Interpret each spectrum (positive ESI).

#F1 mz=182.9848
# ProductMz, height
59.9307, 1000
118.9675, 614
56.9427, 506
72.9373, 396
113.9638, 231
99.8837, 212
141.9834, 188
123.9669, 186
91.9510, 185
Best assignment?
Reads as inorganic or metal-containing ion. tR 1546 s. Collision energy 53.

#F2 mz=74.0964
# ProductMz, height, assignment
74.0966, 1000, C4H12N+ precursor
57.0703, 144, C4H9+ (loss of NH3)
56.0499, 79, 
57.0340, 39, 
51.0884, 13, 
64.6581, 13, 
56.6594, 12, 
56.3822, 12, 
51.3143, 12, 
Which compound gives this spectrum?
Ion formula C4H12N+; adduct and structure open. Class: Organonitrogen compounds. tR 1546 s. Collision energy 53.

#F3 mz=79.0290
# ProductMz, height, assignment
52.0187, 1000, C3H2N+ (loss of HCN)
66.0000, 108, 
56.7357, 105, 
53.2872, 105, 
53.9229, 103, 
62.2638, 99, 
64.7291, 95, 
54.0651, 88, 
53.1398, 87, 
58.0017, 87, 
What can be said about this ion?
Ion C4H3N2+, likely [M+H]+ of C4H2N2; structure open. This scan alone may not settle the call. tR 1547 s. Collision energy 53.
Ranked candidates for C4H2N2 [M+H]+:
  fumaronitrile, N#CC=CC#N: 0.30
  not listed: 0.70

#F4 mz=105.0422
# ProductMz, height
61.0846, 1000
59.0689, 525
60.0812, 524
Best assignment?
Best ion formula, uncertain: C4H6N2Na+. Another ion of the same compound would help confirm this. tR 1543 s. Collision energy 53.

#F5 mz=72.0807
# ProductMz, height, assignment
72.0811, 1000, C4H10N+ precursor
55.0547, 284, C4H7+ (loss of NH3)
57.0577, 241, 
57.6557, 75, 
70.0655, 59, 
68.4466, 56, 
62.0462, 53, 
What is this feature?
Ion C4H10N+, likely [M+H]+ of C4H9N; structure open. tR 1543 s. Collision energy 53.
Ranked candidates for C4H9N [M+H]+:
  Pyrrolidine, C1CCNC1: 0.13
  N-methylprop-2-en-1-amine, C=CCNC: 0.04
  not listed: 0.83

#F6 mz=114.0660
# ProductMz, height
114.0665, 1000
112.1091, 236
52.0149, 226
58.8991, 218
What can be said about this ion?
Best ion formula, uncertain: C4H8N3O+. tR 1546 s. Collision energy 53.

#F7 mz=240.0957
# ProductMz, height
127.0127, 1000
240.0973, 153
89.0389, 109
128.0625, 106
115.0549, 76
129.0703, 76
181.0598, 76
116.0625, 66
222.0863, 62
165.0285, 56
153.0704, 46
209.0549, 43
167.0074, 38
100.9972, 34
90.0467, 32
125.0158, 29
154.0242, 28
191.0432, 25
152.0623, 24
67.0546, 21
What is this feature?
Ion formula C13H17ClNO+; adduct and structure open. What was isolated is the M+2 isotope of that ion. tR 1543 s. Collision energy 53.

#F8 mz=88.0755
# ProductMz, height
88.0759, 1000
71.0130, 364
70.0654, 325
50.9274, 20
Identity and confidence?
Ion C4H10NO+, likely [M+H]+ of C4H9NO; structure open. tR 1550 s. Collision energy 53.

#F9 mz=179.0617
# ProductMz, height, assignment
125.0153, 1000, C7H6Cl+ (loss of C4H6)
179.0643, 276, C11H12Cl+ precursor
55.9457, 216, 
136.0226, 177, 
55.9348, 169, 
129.0708, 141, C10H9+ (loss of CH3Cl)
89.0387, 121, C7H5+ (loss of C4H7Cl)
128.0626, 119, 
66.9172, 118, 
75.0378, 103, 
69.0637, 94, 
Identity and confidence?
Ion formula C11H12Cl+; adduct and structure open. Class: Benzene and substituted derivatives. This scan alone may not settle the call. tR 1544 s. Collision energy 53.
Ranked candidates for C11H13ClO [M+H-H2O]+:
  1-(2-chlorophenyl)cyclopentan-1-ol, OC1(c2ccccc2Cl)CCCC1: 0.05
  (2-chlorophenyl)-cyclobutylmethanol, OC(c1ccccc1Cl)C1CCC1: 0.04
  1-[(2-chlorophenyl)methyl]cyclobutan-1-ol, OC1(Cc2ccccc2Cl)CCC1: 0.03
  (4-chlorophenyl)-cyclobutylmethanol, OC(c1ccc(Cl)cc1)C1CCC1: 0.03
  not listed: 0.85

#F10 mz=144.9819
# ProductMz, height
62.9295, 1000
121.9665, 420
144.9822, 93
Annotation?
Reads as inorganic or metal-containing ion. tR 1543 s. Collision energy 53.

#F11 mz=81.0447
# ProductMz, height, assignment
54.0343, 1000, C3H4N+ (loss of HCN)
81.0449, 382, C4H5N2+ precursor
53.9979, 125, 
54.7838, 32, 
What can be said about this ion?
Ion C4H5N2+, likely [M+H]+ of C4H4N2; structure open. tR 1549 s. Collision energy 53.
Ranked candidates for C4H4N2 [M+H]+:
  Pyrimidine, c1cncnc1: 0.29
  Pyridazine, c1ccnnc1: 0.07
  Pyrazine, c1cnccn1: 0.07
  not listed: 0.57

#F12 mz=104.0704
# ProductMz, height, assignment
60.0812, 1000, C3H10N+ (loss of CO2)
58.0656, 438, C3H8N+ (loss of CH2O2)
59.0732, 66, 
104.0712, 24, C4H10NO2+ precursor
What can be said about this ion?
Ion C4H10NO2+, likely [M+H]+ of C4H9NO2; structure open. The spectrum may be mixed. tR 1547 s. Collision energy 53.

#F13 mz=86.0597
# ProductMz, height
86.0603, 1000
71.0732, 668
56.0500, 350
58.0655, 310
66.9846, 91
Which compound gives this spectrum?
Ion C4H8NO+, likely [M+H]+ of C4H7NO; structure open. The spectrum may be mixed. tR 1540 s. Collision energy 53.

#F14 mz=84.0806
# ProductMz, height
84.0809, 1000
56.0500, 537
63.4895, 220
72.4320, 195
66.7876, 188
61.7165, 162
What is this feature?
Ion formula C5H10N+; adduct and structure open. This scan alone may not settle the call. The spectrum may be mixed. tR 1550 s. Collision energy 53.

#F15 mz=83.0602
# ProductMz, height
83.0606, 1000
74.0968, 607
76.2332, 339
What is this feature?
Best ion formula, uncertain: C4H7N2+. This scan alone may not settle the call. tR 1549 s. Collision energy 53.

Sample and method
Sample origin: Rattus norvegicus
Mass spectrometer: Thermo Q Exactive Orbitrap
Run details: material: serum; time: 3 weeks treatment; treatment: vehicle (saline); health: control (group housed); group: Control; chromatography: HILIC; SeQuant ZIC-HILIC (150 x 2.1mm,5um)
Project: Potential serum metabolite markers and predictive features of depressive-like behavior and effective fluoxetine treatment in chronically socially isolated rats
